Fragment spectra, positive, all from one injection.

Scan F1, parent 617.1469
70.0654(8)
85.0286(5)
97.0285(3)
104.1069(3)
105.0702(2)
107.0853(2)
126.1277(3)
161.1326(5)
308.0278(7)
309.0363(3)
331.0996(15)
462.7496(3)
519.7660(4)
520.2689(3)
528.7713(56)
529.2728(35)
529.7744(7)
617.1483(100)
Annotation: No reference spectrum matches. No confident formula. By mass alone: 161.1326 C12H17+, 126.1277 C8H16N+, 97.0285 C5H5O2+, 85.0286 C4H5O2+, 70.0654 C4H8N+. RT 8.7 min.

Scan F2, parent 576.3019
70.0655(26)
73.0287(28) <C3H5O2+>
81.0337(22) <C5H5O+>
85.0285(87) <C4H5O2+>
97.0285(69) <C5H5O2+>
109.0285(39) <C6H5O2+>
115.0391(20) <C5H7O3+>
126.1278(22)
127.0390(61) <C6H7O3+>
145.0497(26) <C6H9O4+>
147.1169(30) <C11H15+>
157.1014(42) <C12H13+>
161.1326(24) <C12H17+>
245.0654(23) <C10H13O7+>
253.1952(33) <C19H25+>
416.3524(100)
417.3560(22)
558.3797(33)
Annotation: Tentative composition C27H46NO12+. RT 8.8 min.

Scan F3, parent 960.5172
84.0809(20) <C5H10N+>
85.0285(100) <C4H5O2+>
91.0390(14) <C3H7O3+>
93.0700(13) <C7H9+>
97.0285(41) <C5H5O2+>
105.0698(13) <C8H9+>
121.1013(12) <C9H13+>
127.0391(35) <C6H7O3+>
131.0856(33) <C10H11+>
140.1070(12) <C8H14NO+>
145.0496(30) <C6H9O4+>
145.1013(15) <C11H13+>
147.1170(16) <C11H15+>
149.0962(27) <C10H13O+>
161.1326(32) <C12H17+>
255.2108(36) <C19H27+>
900.4960(54) <C45H74NO17+>
960.5168(23) <precursor>
Annotation: Likely formula C47H77NO19 ([M+H]+, ion C47H78NO19+). RT 8.5 min.
Ranked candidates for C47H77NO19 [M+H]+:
CC(=O)OC1CC(C)CNC12OC1CC3C4CCC5CC(OC6OC(CO)C(OC7OC(CO)C(O)C(O)C7OC7OC(CO)C(O)C(O)C7O)C(O)C6O)CCC5(C)C4CCC3(C)C1C2C (in silico) (0.12)
CC(=O)OC1CC(C)CNC12OC1CC3C4CCC5CC(OC6OC(CO)C(O)C(OC7OC(CO)C(O)C(O)C7O)C6OC6OC(CO)C(O)C(O)C6O)CCC5(C)C4CCC3(C)C1C2C (in silico) (0.04)
not listed (0.84)

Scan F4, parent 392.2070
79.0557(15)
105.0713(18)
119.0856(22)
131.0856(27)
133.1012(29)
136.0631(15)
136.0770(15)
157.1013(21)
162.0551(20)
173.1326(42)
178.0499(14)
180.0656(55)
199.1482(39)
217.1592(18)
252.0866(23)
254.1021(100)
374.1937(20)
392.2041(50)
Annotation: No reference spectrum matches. Formula candidates: C21H30NO6+ (76% of fragment height). If right, neutral C21H29NO6, [M+H]+. Assuming C21H30NO6+: main product ions: 254.1021 C12H16NO5+, 252.0866 C12H14NO5+, 217.1592 C15H21O+, 199.1482 C15H19+, 180.0656 C9H10NO3+, 178.0499 C9H8NO3+, 173.1326 C13H17+, 162.0551 C9H8NO2+, 157.1013 C12H13+, 133.1012 C10H13+, 131.0856 C10H11+, 119.0856 C9H11+. RT 8.9 min.

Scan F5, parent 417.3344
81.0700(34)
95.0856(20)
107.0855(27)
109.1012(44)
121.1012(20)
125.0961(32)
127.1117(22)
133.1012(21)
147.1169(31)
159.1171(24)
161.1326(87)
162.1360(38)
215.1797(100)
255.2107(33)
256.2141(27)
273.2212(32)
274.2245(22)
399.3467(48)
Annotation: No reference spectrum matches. No confident formula. By mass alone: 161.1326 C12H17+, 159.1171 C12H15+, 147.1169 C11H15+, 133.1012 C10H13+, 127.1117 C8H15O+, 125.0961 C8H13O+, 121.1012 C9H13+, 109.1012 C8H13+, 107.0855 C8H11+, 95.0856 C7H11+, 81.0700 C6H9+. RT 8.7 min.

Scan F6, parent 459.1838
81.0700(2) <C6H9+>
98.0600(4)
121.0651(2) <C8H9O+>
185.0420(1)
193.1202(2) <C10H18NaO2+>
211.1306(7) <C10H20NaO3+>
227.0534(2) <C8H12NaO6+>
245.0635(3) <C8H14NaO7+>
252.1597(2)
288.1800(5)
289.0523(4) <C9H14NaO9+>
289.1838(2)
355.1732(1) <C16H28NaO7+>
373.1836(12) <C16H30NaO8+>
397.1829(3) <C18H30NaO8+>
415.1941(36) <C18H32NaO9+>
441.1729(3) <C19H30NaO10+>
459.1822(100) <precursor>
Annotation: Likely formula C19H32O11 ([M+Na]+, ion C19H32NaO11+). RT 8.9 min.

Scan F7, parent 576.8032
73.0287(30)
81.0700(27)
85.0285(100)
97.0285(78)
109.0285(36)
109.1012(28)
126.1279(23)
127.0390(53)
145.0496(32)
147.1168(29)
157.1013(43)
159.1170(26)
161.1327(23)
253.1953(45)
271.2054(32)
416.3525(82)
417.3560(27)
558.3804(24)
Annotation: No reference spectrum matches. No confident formula. By mass alone: 161.1327 C12H17+, 159.1170 C12H15+, 157.1013 C12H13+, 147.1168 C11H15+, 127.0390 C6H7O3+, 126.1279 C8H16N+, 109.1012 C8H13+, 109.0285 C6H5O2+, 97.0285 C5H5O2+, 85.0285 C4H5O2+, 81.0700 C6H9+, 73.0287 C3H5O2+. RT 8.8 min.

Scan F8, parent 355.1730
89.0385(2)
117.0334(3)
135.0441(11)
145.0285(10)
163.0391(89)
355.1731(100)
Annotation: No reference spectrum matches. Formula candidates: C16H28NaO7+ (91% of fragment height). If right, neutral C16H28O7, [M+Na]+. Assuming C16H28NaO7+: main product ions: 163.0391 C9H7O3+, 145.0285 C9H5O2+, 135.0441 C8H7O2+. RT 8.9 min.

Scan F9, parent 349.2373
79.0545(89) <C6H7+>
81.0700(100) <C6H9+>
91.0543(64) <C7H7+>
93.0699(73) <C7H9+>
95.0856(48) <C7H11+>
105.0699(75) <C8H9+>
107.0855(97) <C8H11+>
119.0856(55) <C9H11+>
131.0856(46) <C10H11+>
133.1012(57) <C10H13+>
145.1013(95) <C11H13+>
147.0441(91) <C9H7O2+>
147.1169(49) <C11H15+>
149.0963(52) <C10H13O+>
159.1170(37) <C12H15+>
257.1898(59) <C18H25O+>
275.2003(91) <C18H27O2+>
349.2396(78) <precursor>
Annotation: A weak lead: MG 18:4;O, C21H34O5, [M+H-H2O]+. RT 8.8 min.

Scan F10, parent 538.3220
70.0655(15) <C4H8N+>
81.0701(23) <C6H9+>
85.0286(18) <C4H5O2+>
93.0699(17) <C7H9+>
95.0856(25) <C7H11+>
98.0601(35) <C5H8NO+>
100.0757(19) <C5H10NO+>
121.0648(25) <C8H9O+>
252.2322(57) <C16H30NO+>
326.2690(53) <C19H36NO3+>
344.2800(70) <C19H38NO4+>
346.1653(45)
362.2903(53) <C19H40NO5+>
458.2085(24)
520.3121(23) <C25H46NO10+>
528.7667(79)
529.2678(31)
538.3213(100) <precursor>
Annotation: Tentative composition C25H48NO11+. RT 8.3 min.

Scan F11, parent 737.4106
81.0701(23) <C6H9+>
85.0286(39) <C4H5O2+>
91.0390(10) <C3H7O3+>
93.0700(9) <C7H9+>
95.0856(9) <C7H11+>
97.0285(20) <C5H5O2+>
105.0700(9) <C8H9+>
107.0856(11) <C8H11+>
111.0442(9) <C6H7O2+>
121.1012(10) <C9H13+>
127.0391(14) <C6H7O3+>
131.0857(12) <C10H11+>
145.1013(10) <C11H13+>
157.1014(17) <C12H13+>
213.1639(34) <C16H21+>
251.1795(12) <C19H23+>
395.2950(16) <C27H39O2+>
737.4119(100) <precursor>
Annotation: Tentatively CC1CCC2(OC1)OC1CC3C4CC=C5CC(OC6OC(CO)C(OC7OC(CO)C(O)C(O)C7O)C(O)C6O)CCC5(C)C4CCC3(C)C1(O)C2C or a related isomer (C39H62O14, [M+H-H2O]+). RT 8.8 min.

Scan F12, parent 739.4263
81.0700(38) <C6H9+>
85.0285(87) <C4H5O2+>
91.0390(29) <C3H7O3+>
97.0285(44) <C5H5O2+>
109.1012(33) <C8H13+>
125.0961(24) <C8H13O+>
127.0390(28) <C6H7O3+>
147.1169(24) <C11H15+>
157.1013(44) <C12H13+>
159.1170(24) <C12H15+>
213.1638(27) <C16H21+>
215.1796(26) <C16H23+>
253.1950(77) <C19H25+>
271.2054(45) <C19H27O+>
397.3103(39) <C27H41O2+>
415.3207(25) <C27H43O3+>
577.3739(24) <C33H53O8+>
739.4280(100) <precursor>
Annotation: Tentatively Funkioside C, CC1CCC2(OC1)OC1CC3C4CC=C5CC(OC6OC(CO)C(OC7OC(CO)C(O)C(O)C7O)C(O)C6O)CCC5(C)C4CCC3(C)C1C2C or a related isomer (C39H62O13, [M+H]+). Likely class: Steroids and steroid derivatives. RT 8.8 min.
Ranked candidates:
Melongoside F, CC1CCC2(OC1)OC1CC3C4CC=C5CC(OC6OC(CO)C(O)C(O)C6OC6OC(CO)C(O)C(O)C6O)CCC5(C)C4CCC3(C)C1C2C as [M+H]+ (0.10)
Funkioside C, CC1CCC2(OC1)OC1CC3C4CC=C5CC(OC6OC(CO)C(OC7OC(CO)C(O)C(O)C7O)C(O)C6O)CCC5(C)C4CCC3(C)C1C2C as [M+H]+ (0.05)
CC(CCC1(O)OC2CC3C4CC=C5CC(OC6OC(CO)C(O)C(O)C6O)CCC5(C)C4CCC3(C)C2C1C)COC1OC(CO)C(O)C(O)C1O as [M+H-H2O]+ (0.05)
not listed (0.80)

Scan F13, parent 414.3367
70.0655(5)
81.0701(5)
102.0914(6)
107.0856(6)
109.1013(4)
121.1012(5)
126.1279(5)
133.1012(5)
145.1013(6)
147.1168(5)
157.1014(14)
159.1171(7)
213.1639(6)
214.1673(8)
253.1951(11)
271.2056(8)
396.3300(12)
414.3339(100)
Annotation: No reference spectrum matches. No confident formula. By mass alone: 159.1171 C12H15+, 157.1014 C12H13+, 147.1168 C11H15+, 145.1013 C11H13+, 133.1012 C10H13+, 126.1279 C8H16N+, 121.1012 C9H13+, 109.1013 C8H13+, 107.0856 C8H11+, 102.0914 C5H12NO+, 81.0701 C6H9+, 70.0655 C4H8N+. Possible markers: 70.0655 (proline immonium). RT 8.6 min.

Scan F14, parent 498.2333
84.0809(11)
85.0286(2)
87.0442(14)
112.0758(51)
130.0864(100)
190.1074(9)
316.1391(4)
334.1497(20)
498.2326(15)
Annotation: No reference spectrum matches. Formula candidates: C24H36NO10+ (98% of fragment height). Assuming C24H36NO10+: peaks explained: 334.1497 C14H24NO8+, 190.1074 C8H16NO4+, 87.0442 C4H7O2+. RT 8.3 min.

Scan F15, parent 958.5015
84.0809(25) <C5H10N+>
85.0285(100) <C4H5O2+>
93.0699(14) <C7H9+>
97.0285(46) <C5H5O2+>
107.0857(12) <C8H11+>
109.0286(17) <C6H5O2+>
121.1012(16) <C9H13+>
127.0390(37) <C6H7O3+>
131.0856(40) <C10H11+>
140.1070(13) <C8H14NO+>
145.0495(34) <C6H9O4+>
145.1012(18) <C11H13+>
147.1168(18) <C11H15+>
149.0961(30) <C10H13O+>
157.1014(28) <C12H13+>
253.1954(44) <C19H25+>
898.4800(55) <C45H72NO17+>
958.5002(27) <precursor>
Annotation: Likely formula C47H75NO19 ([M+H]+, ion C47H76NO19+). Likely class: Steroids and steroid derivatives. RT 8.5 min.
Ranked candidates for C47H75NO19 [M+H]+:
CC(=O)OC1CC(C)CNC12OC1CC3C4CC=C5CC(OC6OC(CO)C(OC7OC(CO)C(O)C(O)C7OC7OC(CO)C(O)C(O)C7O)C(O)C6O)CCC5(C)C4CCC3(C)C1C2C (in silico) (0.12)
not listed (0.88)

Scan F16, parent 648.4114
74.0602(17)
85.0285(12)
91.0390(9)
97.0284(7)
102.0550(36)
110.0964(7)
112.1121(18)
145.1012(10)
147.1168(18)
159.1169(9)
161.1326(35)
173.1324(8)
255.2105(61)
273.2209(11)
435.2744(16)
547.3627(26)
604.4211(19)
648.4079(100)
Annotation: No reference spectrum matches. Formula candidates: C36H58NO9+ (100% of fragment height). Assuming C36H58NO9+: assigned ions: 604.4211 C35H58NO7+, 547.3627 C32H51O7+, 435.2744 C25H39O6+, 273.2209 C19H29O+, 255.2105 C19H27+, 173.1324 C13H17+, 161.1326 C12H17+, 159.1169 C12H15+, 147.1168 C11H15+, 145.1012 C11H13+, 112.1121 C7H14N+, 110.0964 C7H12N+, 102.0550 C4H8NO2+, 97.0284 C5H5O2+, 91.0390 C3H7O3+, 85.0285 C4H5O2+, 74.0602 C3H8NO+. Mass differences fit CO2 to 604.4211. RT 8.9 min.

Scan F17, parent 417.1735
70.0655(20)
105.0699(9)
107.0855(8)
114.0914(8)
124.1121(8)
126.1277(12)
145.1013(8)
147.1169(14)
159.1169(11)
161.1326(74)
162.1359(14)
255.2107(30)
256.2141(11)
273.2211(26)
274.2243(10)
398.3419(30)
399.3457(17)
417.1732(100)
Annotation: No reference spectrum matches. No confident formula. By mass alone: 161.1326 C12H17+, 159.1169 C12H15+, 147.1169 C11H15+, 145.1013 C11H13+, 126.1277 C8H16N+, 124.1121 C8H14N+, 114.0914 C6H12NO+, 107.0855 C8H11+, 105.0699 C8H9+, 70.0655 C4H8N+. Possible markers: 70.0655 (proline immonium). RT 8.4 min.

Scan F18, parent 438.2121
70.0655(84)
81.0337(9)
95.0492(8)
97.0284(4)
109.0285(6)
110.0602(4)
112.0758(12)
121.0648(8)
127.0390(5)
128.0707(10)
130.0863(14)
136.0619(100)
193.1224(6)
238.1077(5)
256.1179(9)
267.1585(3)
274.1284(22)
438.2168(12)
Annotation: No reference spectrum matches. No confident formula. By mass alone: 136.0619 C5H6N5+, 130.0863 C6H12NO2+, 128.0707 C6H10NO2+, 121.0648 C8H9O+, 112.0758 C6H10NO+, 109.0285 C6H5O2+, 95.0492 C6H7O+, 81.0337 C5H5O+, 70.0655 C4H8N+. Possible markers: 136.0619 (protonated adenine), 70.0655 (proline immonium). RT 8.3 min.

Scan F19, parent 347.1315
72.0811(3)
97.0649(24) <C6H9O+>
161.0233(4)
163.0391(13) <C9H7O3+>
167.0682(3)
173.0234(8)
185.0430(3)
185.0784(14) <C7H14NaO4+>
189.0548(2)
203.0527(14) <C6H12NaO6+>
215.0704(18)
259.0964(39)
285.1304(7) <C12H22NaO6+>
301.1253(98) <C12H22NaO7+>
330.1698(4)
347.1316(100) <precursor>
Annotation: Likely formula C13H24O9 ([M+Na]+, ion C13H24NaO9+). This scan alone may not settle the call. RT 8.2 min.

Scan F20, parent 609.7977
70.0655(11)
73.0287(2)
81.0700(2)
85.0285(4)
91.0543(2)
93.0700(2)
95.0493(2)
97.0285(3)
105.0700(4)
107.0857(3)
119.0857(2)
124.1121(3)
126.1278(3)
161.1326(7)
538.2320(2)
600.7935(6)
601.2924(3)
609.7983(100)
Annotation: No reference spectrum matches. No confident formula. By mass alone: 161.1326 C12H17+, 126.1278 C8H16N+, 124.1121 C8H14N+, 119.0857 C9H11+, 107.0857 C8H11+, 105.0700 C8H9+, 97.0285 C5H5O2+, 95.0493 C6H7O+, 93.0700 C7H9+, 91.0543 C7H7+, 85.0285 C4H5O2+, 81.0700 C6H9+, 73.0287 C3H5O2+, 70.0655 C4H8N+. Possible markers: 91.0543 (benzyl or tropylium), 70.0655 (proline immonium). RT 8.4 min.

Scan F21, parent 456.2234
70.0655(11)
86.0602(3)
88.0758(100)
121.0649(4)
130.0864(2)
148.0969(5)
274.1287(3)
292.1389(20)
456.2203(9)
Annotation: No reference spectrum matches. Formula candidates: C22H34NO9+ (100% of fragment height); C23H38NO4S2+ (100% of fragment height). By mass alone: 88.0758 C4H10NO+, 70.0655 C4H8N+. RT 8.2 min.

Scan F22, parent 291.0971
118.0650(8) <C8H8N+>
130.0652(92) <C9H8N+>
132.0808(28) <C9H10N+>
144.0808(6) <C10H10N+>
146.0601(20) <C9H8NO+>
159.0918(100) <C10H11N2+>
160.0756(8) <C10H10NO+>
170.0601(37) <C11H8NO+>
183.0917(6) <C12H11N2+>
184.0758(21) <C12H10NO+>
185.0710(44) <C11H9N2O+>
187.0866(6) <C11H11N2O+>
188.0706(51) <C11H10NO2+>
200.0705(12) <C12H10NO2+>
201.1023(17) <C12H13N2O+>
227.0818(62) <C13H11N2O2+>
245.0921(84) <C13H13N2O3+>
273.0869(9) <C14H13N2O4+>
Annotation: [M+H]+ of C14H14N2O5; best candidate, uncertain: Malonyltryptophan, O=C(O)CC(=O)NC(Cc1c[nH]c2ccccc12)C(=O)O. RT 8.4 min.
Ranked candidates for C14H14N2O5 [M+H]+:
Malonyltryptophan, O=C(O)CC(=O)NC(Cc1c[nH]c2ccccc12)C(=O)O (0.68)
not listed (0.32)

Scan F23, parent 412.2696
71.0495(3)
81.0701(2)
86.0602(31) <C4H8NO+>
87.0442(23) <C4H7O2+>
88.0758(13) <C4H10NO+>
98.0602(4)
100.0757(3)
112.0757(4) <C6H10NO+>
138.0913(3)
156.1021(72) <C8H14NO2+>
174.1126(100) <C8H16NO3+>
211.1324(3)
226.1438(2)
291.1954(2)
412.2649(4) <precursor>
Annotation: Tentative composition C22H38NO6+. RT 8.8 min.

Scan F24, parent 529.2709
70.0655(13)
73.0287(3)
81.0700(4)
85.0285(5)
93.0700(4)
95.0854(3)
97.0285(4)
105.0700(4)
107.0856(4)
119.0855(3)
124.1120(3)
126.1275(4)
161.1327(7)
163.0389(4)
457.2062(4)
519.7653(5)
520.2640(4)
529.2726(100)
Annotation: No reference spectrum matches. No confident formula. By mass alone: 161.1327 C12H17+, 126.1275 C8H16N+, 124.1120 C8H14N+, 119.0855 C9H11+, 107.0856 C8H11+, 105.0700 C8H9+, 97.0285 C5H5O2+, 95.0854 C7H11+, 93.0700 C7H9+, 85.0285 C4H5O2+, 81.0700 C6H9+, 73.0287 C3H5O2+, 70.0655 C4H8N+. Possible markers: 70.0655 (proline immonium). RT 9.1 min.

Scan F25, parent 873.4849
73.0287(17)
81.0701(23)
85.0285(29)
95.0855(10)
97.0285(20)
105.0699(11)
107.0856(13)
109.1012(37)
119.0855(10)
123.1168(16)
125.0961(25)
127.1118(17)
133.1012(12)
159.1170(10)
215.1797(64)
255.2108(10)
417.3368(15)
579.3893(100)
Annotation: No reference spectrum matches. No confident formula. By mass alone: 159.1170 C12H15+, 133.1012 C10H13+, 127.1118 C8H15O+, 125.0961 C8H13O+, 123.1168 C9H15+, 119.0855 C9H11+, 109.1012 C8H13+, 107.0856 C8H11+, 105.0699 C8H9+, 97.0285 C5H5O2+, 95.0855 C7H11+, 85.0285 C4H5O2+, 81.0701 C6H9+, 73.0287 C3H5O2+. RT 8.9 min.

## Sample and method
Sample origin: Solanum lycopersicum
Acquired on: Q Exactive
Study design: Untargeted LC-MS profiling of tomato (Solanum lycopersicum) tissues, seedlings, soil and endophytic fungi (Ampelomyces, Penicillium). The design compares plant parts and seedling stages.
Run details: extract: methanol-water (1:1); method: Scherzo column, positive ESI, Q Exactive; material: Leaves
Project: Tomato Endophyte Positive Mode
